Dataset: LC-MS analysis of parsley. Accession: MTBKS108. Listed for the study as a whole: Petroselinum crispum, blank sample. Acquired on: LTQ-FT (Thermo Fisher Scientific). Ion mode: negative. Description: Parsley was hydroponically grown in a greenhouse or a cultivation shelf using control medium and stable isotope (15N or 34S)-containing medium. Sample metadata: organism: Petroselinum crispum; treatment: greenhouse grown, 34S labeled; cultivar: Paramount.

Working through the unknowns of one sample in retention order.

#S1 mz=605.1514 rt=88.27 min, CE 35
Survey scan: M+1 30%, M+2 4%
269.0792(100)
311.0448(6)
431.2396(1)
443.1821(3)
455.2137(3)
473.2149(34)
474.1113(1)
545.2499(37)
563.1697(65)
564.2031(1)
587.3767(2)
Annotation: Best ion formula, uncertain: C28H29O15-. This scan alone may not settle the call. Much of the strong signal is not assigned to this ion.

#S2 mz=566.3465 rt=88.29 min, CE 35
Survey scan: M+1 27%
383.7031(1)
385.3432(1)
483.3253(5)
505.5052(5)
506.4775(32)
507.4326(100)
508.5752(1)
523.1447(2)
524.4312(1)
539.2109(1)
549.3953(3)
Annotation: Best ion formula, uncertain: C27H53NO9P-. Much of the strong signal is not assigned to this ion.

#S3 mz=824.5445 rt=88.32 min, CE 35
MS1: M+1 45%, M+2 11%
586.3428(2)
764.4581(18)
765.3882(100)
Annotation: Best ion formula, uncertain: C45H79NO10P-. Much of the strong signal is not assigned to this ion.

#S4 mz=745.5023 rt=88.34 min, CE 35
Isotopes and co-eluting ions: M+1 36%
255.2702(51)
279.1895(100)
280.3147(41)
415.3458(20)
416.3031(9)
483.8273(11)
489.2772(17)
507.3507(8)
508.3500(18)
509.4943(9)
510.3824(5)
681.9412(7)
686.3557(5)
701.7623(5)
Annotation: A weak lead: PA 36:2, C39H73O8P, [M+HCOO]-. This scan alone may not settle the call.
Peak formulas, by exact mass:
509.4943 C33H65O3-
255.2702 C17H35O-

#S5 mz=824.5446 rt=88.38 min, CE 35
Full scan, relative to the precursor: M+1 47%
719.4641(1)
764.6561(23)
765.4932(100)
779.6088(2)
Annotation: A weak lead: PC 36:5, C44H78NO8P, [M+HCOO]-.
Peak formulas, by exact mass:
765.4932 C42H72NO9P-•

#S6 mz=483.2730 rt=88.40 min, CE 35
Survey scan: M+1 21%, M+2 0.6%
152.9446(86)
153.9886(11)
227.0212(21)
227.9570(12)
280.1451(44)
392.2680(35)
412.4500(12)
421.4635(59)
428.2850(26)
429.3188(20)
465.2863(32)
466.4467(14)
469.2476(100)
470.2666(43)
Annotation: Best ion formula, uncertain: C22H44O9P-. This scan alone may not settle the call. Much of the strong signal is not assigned to this ion.

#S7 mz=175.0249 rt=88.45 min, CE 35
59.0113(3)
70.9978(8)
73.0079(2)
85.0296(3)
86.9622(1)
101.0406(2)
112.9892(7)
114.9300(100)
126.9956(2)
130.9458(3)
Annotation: Likely inorganic or metal-containing ion. This scan alone may not settle the call. The spectrum may be mixed.

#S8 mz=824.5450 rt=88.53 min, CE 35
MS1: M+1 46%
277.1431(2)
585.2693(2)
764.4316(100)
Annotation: Best ion formula, uncertain: C45H79NO10P-. Much of the strong signal is not assigned to this ion.

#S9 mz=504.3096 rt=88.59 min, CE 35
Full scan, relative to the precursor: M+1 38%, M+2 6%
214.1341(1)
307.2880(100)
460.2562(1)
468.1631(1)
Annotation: A weak lead: LPE 20:2, C25H48NO7P, [M-H]-. This scan alone may not settle the call.

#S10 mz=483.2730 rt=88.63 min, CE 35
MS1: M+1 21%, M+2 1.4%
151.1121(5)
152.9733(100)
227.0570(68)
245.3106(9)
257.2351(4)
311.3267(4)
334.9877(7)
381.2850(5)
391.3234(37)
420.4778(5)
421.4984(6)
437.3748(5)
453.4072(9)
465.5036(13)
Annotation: Best ion formula, uncertain: C22H44O9P-. This scan alone may not settle the call.

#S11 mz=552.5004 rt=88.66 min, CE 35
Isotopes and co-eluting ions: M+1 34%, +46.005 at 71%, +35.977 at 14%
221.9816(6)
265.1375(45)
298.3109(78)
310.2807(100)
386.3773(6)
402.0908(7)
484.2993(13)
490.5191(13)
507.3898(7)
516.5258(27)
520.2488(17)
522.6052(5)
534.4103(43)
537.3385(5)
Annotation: Best ion formula, uncertain: C34H66NO4-. This scan alone may not settle the call. Much of the strong signal is not assigned to this ion.

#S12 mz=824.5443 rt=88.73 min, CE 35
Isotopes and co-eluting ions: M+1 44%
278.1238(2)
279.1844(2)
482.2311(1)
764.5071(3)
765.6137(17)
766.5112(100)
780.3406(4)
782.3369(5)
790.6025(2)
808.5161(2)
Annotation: Best ion formula, uncertain: C45H79NO10P-. This scan alone may not settle the call.

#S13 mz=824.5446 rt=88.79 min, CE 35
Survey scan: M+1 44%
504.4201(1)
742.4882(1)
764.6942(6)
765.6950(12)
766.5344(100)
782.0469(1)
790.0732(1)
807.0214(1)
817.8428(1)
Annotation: Best ion formula, uncertain: C45H79NO10P-. This scan alone may not settle the call.

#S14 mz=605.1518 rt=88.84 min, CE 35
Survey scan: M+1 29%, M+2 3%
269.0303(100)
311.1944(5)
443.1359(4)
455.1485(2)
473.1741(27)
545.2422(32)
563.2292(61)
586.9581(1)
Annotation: Best ion formula, uncertain: C28H29O15-. This scan alone may not settle the call. Much of the strong signal is not assigned to this ion.

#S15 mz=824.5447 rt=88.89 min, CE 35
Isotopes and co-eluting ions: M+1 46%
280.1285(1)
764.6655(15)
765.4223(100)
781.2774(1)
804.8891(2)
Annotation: Best ion formula, uncertain: C45H79NO10P-. Much of the strong signal is not assigned to this ion.

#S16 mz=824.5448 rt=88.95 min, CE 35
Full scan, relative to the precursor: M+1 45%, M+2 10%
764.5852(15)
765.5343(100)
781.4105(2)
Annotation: Ion C45H79NO10P-, likely [M+CH3COO]- of C43H76NO8P; structure open.
Peak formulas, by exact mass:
765.5343 C43H76NO8P-•

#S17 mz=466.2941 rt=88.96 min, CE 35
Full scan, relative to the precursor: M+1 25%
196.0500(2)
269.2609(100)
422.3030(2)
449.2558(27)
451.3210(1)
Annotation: Best ion formula, uncertain: C22H45NO7P-. This scan alone may not settle the call.

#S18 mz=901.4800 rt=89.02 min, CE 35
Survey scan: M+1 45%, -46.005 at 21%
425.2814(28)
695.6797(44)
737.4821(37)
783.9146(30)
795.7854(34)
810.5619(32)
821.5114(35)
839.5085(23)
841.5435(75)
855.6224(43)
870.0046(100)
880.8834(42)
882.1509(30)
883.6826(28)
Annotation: Best ion formula, uncertain: C45H73O18-. This scan alone may not settle the call. Much of the strong signal is not assigned to this ion.

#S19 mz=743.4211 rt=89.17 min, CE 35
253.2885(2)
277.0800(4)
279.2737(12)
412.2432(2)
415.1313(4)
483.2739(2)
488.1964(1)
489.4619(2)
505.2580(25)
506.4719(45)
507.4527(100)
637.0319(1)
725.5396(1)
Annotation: Candidate ion formulas, none certain: C32H64N4O13P-, score 0.26. The spectrum may be mixed.

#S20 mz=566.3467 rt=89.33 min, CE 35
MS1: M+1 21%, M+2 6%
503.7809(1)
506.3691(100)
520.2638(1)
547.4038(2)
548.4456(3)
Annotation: Best ion formula, uncertain: C27H53NO9P-.

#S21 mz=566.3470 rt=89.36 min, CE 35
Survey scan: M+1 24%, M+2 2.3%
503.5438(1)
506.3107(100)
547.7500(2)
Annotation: Best ion formula, uncertain: C27H53NO9P-. This scan alone may not settle the call. Much of the strong signal is not assigned to this ion.

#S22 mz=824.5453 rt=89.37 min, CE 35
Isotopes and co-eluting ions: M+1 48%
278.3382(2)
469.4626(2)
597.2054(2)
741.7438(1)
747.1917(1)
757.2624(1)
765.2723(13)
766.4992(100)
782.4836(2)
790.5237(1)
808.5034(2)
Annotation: Best ion formula, uncertain: C45H79NO10P-.

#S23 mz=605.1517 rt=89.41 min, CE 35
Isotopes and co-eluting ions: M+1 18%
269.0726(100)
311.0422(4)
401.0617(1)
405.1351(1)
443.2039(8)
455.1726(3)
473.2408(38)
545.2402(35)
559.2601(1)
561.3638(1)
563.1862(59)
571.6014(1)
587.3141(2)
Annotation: Best ion formula, uncertain: C28H29O15-. Much of the strong signal is not assigned to this ion.

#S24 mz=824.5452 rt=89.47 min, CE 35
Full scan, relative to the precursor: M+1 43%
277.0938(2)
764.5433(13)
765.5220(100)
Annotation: Best ion formula, uncertain: C45H79NO10P-. This scan alone may not settle the call. Much of the strong signal is not assigned to this ion.

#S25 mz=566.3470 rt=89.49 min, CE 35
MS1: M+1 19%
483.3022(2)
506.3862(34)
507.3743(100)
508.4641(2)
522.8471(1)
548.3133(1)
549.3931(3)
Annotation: Best ion formula, uncertain: C27H53NO9P-. This scan alone may not settle the call.

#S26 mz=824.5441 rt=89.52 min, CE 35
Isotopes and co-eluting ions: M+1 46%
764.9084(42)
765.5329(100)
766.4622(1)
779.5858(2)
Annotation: Ion C45H79NO10P-, likely [M+HCOO]- of C44H78NO8P; structure open. Class: Glycerophospholipids.
Peak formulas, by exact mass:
765.5329 C43H76NO8P-•

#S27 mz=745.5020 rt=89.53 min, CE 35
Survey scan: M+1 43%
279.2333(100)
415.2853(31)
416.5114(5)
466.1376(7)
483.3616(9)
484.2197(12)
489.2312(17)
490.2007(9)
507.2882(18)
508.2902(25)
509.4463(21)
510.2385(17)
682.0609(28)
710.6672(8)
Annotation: Ion C40H74O10P-, likely [M-H]- of C40H75O10P; structure open.

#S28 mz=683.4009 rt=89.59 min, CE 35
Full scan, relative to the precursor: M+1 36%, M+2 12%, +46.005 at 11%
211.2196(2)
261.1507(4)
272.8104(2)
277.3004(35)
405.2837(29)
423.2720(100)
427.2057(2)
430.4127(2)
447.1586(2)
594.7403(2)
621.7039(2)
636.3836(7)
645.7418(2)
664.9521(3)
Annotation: Best ion formula, uncertain: C36H59O12-.

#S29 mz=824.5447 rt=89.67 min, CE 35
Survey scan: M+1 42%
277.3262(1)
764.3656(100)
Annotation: Best ion formula, uncertain: C45H79NO10P-. This scan alone may not settle the call. Much of the strong signal is not assigned to this ion.
